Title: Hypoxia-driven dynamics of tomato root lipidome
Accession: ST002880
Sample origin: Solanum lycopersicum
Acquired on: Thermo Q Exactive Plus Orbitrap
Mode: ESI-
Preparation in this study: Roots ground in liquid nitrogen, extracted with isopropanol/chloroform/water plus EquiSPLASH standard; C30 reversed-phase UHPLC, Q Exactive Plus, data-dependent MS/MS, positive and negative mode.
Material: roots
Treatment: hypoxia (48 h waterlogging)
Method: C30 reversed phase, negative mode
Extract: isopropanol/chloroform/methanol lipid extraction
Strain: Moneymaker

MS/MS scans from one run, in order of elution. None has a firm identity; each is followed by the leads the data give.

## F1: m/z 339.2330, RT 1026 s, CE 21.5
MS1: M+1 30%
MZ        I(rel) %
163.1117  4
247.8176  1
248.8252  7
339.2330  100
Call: The ion is C23H31O2-.

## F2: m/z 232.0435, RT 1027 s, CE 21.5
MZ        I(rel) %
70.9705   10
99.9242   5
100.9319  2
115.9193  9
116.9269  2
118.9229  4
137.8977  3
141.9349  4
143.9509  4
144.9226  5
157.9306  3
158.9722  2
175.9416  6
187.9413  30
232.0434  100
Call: Likely inorganic or metal-containing ion. (p = 0.80)

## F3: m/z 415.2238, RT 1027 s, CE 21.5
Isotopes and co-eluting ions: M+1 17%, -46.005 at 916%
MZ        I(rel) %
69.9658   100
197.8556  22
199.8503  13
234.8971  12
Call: Ion formula probably C23H31N2O5-. Another ion of the same compound would help confirm this. Some main peaks are unassigned, so the spectrum may be mixed.

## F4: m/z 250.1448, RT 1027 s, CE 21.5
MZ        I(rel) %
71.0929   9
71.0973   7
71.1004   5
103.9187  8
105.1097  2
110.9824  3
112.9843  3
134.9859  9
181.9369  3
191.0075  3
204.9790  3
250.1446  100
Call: Likely inorganic or metal-containing ion. This scan alone may not settle the call. (p = 0.78)

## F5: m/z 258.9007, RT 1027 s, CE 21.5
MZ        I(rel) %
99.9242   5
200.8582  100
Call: Likely inorganic or metal-containing ion. This scan alone may not settle the call. (p = 0.78)

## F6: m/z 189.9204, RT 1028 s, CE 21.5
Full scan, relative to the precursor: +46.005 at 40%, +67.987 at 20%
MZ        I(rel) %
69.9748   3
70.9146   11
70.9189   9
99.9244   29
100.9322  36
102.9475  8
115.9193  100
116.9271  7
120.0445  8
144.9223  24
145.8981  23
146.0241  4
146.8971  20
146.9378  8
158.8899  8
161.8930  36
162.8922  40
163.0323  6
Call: Likely inorganic or metal-containing ion. (p = 0.80)

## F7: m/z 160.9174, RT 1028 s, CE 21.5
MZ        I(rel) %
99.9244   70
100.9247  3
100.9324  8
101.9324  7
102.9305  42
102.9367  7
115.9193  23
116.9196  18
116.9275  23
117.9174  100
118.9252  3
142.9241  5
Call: Likely inorganic or metal-containing ion. (p = 0.80) The spectrum may be mixed.

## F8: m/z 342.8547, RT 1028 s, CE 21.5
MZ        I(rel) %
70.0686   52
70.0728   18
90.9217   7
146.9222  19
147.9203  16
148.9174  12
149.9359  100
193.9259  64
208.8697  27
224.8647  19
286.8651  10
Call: Likely inorganic or metal-containing ion. (p = 0.80)
